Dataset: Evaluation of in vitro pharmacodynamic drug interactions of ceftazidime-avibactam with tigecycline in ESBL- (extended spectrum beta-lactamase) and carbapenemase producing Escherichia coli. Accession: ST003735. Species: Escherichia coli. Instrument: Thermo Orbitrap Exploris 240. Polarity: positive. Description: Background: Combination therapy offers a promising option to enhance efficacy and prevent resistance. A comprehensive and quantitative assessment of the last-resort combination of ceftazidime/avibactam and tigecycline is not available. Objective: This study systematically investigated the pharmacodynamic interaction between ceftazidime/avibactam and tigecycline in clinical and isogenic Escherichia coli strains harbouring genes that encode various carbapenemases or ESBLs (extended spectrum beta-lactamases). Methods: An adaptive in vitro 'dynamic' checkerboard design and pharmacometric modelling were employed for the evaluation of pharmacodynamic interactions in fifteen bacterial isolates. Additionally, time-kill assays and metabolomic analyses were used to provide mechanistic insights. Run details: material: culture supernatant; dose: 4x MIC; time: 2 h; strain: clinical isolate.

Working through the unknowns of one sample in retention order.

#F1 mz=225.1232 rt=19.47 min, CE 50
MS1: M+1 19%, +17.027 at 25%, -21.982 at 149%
{"peakList": {"55.6725": 29, "72.4594": 32, "84.0446": [100, "C4H6NO+ (C7H11NO2 lost)"], "86.0964": [56, "C5H12N+ (C6H5NO3 lost)"], "95.3744": 29, "98.0604": [36, "C5H8NO+ (C6H9NO2 lost)"], "105.3553": 27, "121.7941": 28}}
Interpretation: Ion formula C11H17N2O3+; adduct and structure open. Estimated probability 0.99.

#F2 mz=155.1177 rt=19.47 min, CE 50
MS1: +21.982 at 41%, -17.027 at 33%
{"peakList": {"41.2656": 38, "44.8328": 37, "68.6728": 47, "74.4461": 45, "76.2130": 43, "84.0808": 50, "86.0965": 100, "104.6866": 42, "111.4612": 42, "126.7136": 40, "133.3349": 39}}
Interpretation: Ion formula C8H15N2O+; adduct and structure open. Some main peaks are unassigned, so the spectrum may be mixed.

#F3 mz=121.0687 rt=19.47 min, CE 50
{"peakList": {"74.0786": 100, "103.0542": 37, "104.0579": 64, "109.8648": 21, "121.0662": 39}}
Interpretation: Ion formula C4H10NO3+; adduct and structure open. The selected precursor is its M+1 isotope peak. The spectrum may be mixed.

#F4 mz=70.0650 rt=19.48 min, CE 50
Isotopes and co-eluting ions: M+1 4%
{"peakList": {"41.0385": [1, "C3H5+ (CH3N lost)"], "43.0542": [1, "C3H7+ (HCN lost)"], "68.0493": 1, "70.0650": [100, "precursor"]}}
Interpretation: Ion formula C4H8N+; adduct and structure open. Estimated probability 0.99.

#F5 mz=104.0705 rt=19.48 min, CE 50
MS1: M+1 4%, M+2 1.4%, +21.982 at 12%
{"peakList": {"56.0494": [100, "C3H6N+ (CH4O2 lost)"], "57.0337": [6, "C3H5O+ (CH5NO lost)"], "58.0649": [8, "C3H8N+ (CH2O2 lost)"], "60.0805": [4, "C3H10N+ (CO2 lost)"], "61.0106": 70, "69.0335": [5, "C4H5O+ (H2O + NH3 lost)"], "81.8923": 4, "87.0441": [10, "C4H7O2+ (NH3 lost)"], "96.9817": 4, "104.0705": [9, "precursor"]}}
Interpretation: Ion C4H10NO2+, likely [M+H]+ of C4H9NO2; structure open. Estimated probability 0.86.
Chance of each structure for C4H9NO2 [M+H]+: (3-aminooxetan-3-yl)methanol, NC1(CO)COC1: 0.11; not listed: 0.89

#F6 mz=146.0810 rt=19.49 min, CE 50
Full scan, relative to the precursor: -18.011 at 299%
{"peakList": {"56.0494": [100, "C3H6N+ (C3H6O3 lost)"], "57.0334": [68, "C3H5O+ (C3H7NO2 lost)"], "96.0936": 46, "146.0811": [87, "precursor"]}}
Interpretation: Ion C6H12NO3+, likely [M+H]+ of C6H11NO3; structure open. Estimated probability 0.80.

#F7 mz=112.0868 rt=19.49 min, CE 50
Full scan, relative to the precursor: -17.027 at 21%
{"peakList": {"70.0653": [47, "C4H8N+ (CH2N2 lost)"], "84.0807": 28, "95.0605": [94, "C5H7N2+ (NH3 lost)"], "112.0871": [100, "precursor"]}}
Interpretation: Ion C5H10N3+, likely [M+H]+ of C5H9N3; structure open. Estimated probability 0.85.
Chance of each structure for C5H9N3 [M+H]+: Betazole, NCCc1ccn[nH]1: 0.14; not listed: 0.86

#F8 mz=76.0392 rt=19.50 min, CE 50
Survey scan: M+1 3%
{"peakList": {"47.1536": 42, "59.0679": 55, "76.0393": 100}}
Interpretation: Best ion formula, uncertain: C2H6NO2+. This scan alone may not settle the call.

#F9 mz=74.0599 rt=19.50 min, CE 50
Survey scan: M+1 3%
{"peakList": {"46.0652": [9, "C2H8N+ (CO lost)"], "56.0494": [85, "C3H6N+ (H2O lost)"], "57.0335": [32, "C3H5O+ (NH3 lost)"], "57.0698": 7, "60.8058": 5, "74.0599": [100, "precursor"]}}
Interpretation: Ion C3H8NO+, likely [M+H]+ of C3H7NO; structure open. Estimated probability 0.89.
Chance of each structure for C3H7NO [M+H]+: Aminoacetone, CC(=O)CN: 0.39; Propanamide, CCC(N)=O: 0.09; 2-aminoprop-2-en-1-ol, C=C(N)CO: 0.03; not listed: 0.49

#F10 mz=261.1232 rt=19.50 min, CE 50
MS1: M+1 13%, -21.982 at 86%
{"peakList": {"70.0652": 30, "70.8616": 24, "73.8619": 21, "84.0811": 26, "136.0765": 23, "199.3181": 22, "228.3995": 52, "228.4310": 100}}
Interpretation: Ion formula C14H17N2O3+; adduct and structure open. Some main peaks are unassigned, so the spectrum may be mixed.

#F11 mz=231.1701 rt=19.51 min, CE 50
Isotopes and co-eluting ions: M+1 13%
{"peakList": {"55.0542": [14, "C4H7+ (C7H16N2O3 lost)"], "69.0698": [13, "C5H9+ (C6H14N2O3 lost)"], "72.0807": [100, "C4H10N+ (C7H13NO3 lost)"], "86.0964": [92, "C5H12N+ (C6H11NO3 lost)"]}}
Interpretation: [M+H]+ of C11H22N2O3; a weak lead is ValylIsoleucine, CCC(C)C(NC(=O)C(N)C(C)C)C(=O)O or something close to it. Likely class: Carboxylic acids and derivatives. Estimated probability 0.55.

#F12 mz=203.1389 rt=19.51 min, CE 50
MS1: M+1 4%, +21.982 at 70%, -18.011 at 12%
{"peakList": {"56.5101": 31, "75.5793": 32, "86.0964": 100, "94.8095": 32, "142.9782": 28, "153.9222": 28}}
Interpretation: Ion formula C9H19N2O3+; adduct and structure open. Some main peaks are unassigned, so the spectrum may be mixed.

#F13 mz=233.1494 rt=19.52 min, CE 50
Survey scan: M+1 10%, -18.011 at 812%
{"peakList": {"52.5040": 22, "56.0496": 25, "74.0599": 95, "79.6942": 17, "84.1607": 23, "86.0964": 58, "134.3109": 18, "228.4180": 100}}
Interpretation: Ion C10H21N2O4+, likely [M+H]+ of C10H20N2O4; structure open. Some main peaks are unassigned, so the spectrum may be mixed.

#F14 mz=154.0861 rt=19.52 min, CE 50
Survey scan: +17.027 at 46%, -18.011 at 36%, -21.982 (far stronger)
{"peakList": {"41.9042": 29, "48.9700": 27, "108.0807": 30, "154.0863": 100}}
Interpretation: Ion C8H12NO2+, likely [M+H]+ of C8H11NO2; structure open.

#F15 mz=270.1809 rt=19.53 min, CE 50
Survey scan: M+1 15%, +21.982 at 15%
{"peakList": {"62.9748": 36, "84.0802": [77, "C5H10N+ (C8H14N2O3 lost)"], "98.0595": [53, "C5H8NO+ (C8H16N2O2 lost)"], "112.0754": [100, "C6H10NO+ (C7H14N2O2 lost)"], "141.1022": [40, "C7H13N2O+ (C6H11NO2 lost)"], "197.1650": [40, "C11H21N2O+ (C2H3NO2 lost)"], "211.1436": [50, "C11H19N2O2+ (C2H5NO lost)"], "225.1596": [78, "C12H21N2O2+ (CH3NO lost)"], "264.2314": 44}}
Interpretation: Best ion formula, uncertain: C13H24N3O3+. Estimated probability 0.51.

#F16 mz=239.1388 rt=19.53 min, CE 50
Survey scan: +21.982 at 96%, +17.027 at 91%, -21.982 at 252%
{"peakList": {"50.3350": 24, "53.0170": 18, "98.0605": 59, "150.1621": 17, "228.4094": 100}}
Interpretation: Best ion formula, uncertain: C12H19N2O3+. Some main peaks are unassigned, so the spectrum may be mixed.

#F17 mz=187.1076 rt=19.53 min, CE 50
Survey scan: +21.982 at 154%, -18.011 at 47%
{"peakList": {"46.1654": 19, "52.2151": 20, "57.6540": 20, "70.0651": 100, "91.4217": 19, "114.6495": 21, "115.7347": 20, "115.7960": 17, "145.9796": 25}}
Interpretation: Ion formula C8H15N2O3+; adduct and structure open. This scan alone may not settle the call. Some main peaks are unassigned, so the spectrum may be mixed.

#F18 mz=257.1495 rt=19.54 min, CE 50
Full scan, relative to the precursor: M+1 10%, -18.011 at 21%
{"peakList": {"70.0648": [32, "C4H8N+ (C8H13NO4 lost)"], "84.0812": [8, "C5H10N+ (C7H11NO4 lost)"], "98.0600": [73, "C5H8NO+ (C7H13NO3 lost)"], "98.0964": [100, "C6H12N+ (C6H9NO4 lost)"], "126.0554": [16, "C6H8NO2+ (C6H13NO2 lost)"]}}
Interpretation: Ion C12H21N2O4+, likely [M+H]+ of C12H20N2O4; structure open. Likely class: Carboxylic acids and derivatives. Estimated probability 0.89.

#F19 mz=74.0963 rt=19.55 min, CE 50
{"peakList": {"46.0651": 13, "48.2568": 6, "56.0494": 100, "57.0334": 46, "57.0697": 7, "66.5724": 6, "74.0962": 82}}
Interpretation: Ion C4H12N+, likely [M+H]+ of C4H11N; structure open. The spectrum may be mixed.

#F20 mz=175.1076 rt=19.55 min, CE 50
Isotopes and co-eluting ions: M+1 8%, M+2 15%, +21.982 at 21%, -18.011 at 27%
{"peakList": {"52.4896": 35, "56.4802": 36, "65.2997": 32, "70.0651": [72, "C4H8N+ (C3H7NO3 lost)"], "84.0810": [100, "C5H10N+ (C2H5NO3 lost)"], "112.0761": [98, "C6H10NO+ (CH5NO2 lost)"]}}
Interpretation: Ion formula C7H15N2O3+; adduct and structure open. Likely class: Carboxylic acids and derivatives. Estimated probability 0.99.
Chance of each structure for C7H14N2O3 [M+H]+: N-epsilon-Formyl-L-lysine, NC(CCCCNC=O)C(=O)O: 0.20; not listed: 0.80

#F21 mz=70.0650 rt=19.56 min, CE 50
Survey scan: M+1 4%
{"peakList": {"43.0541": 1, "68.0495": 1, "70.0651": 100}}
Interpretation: Ion formula C4H8N+; adduct and structure open.

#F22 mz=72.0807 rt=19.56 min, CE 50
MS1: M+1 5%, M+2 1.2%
{"peakList": {"40.1143": 1, "44.0493": 2, "50.1706": 1, "53.0384": 1, "55.0542": [90, "C4H7+ (NH3 lost)"], "56.0494": 2, "57.0572": 13, "72.0807": [100, "precursor"]}}
Interpretation: Ion formula C4H10N+; adduct and structure open. Possibly formed in the source. Estimated probability 1.00.
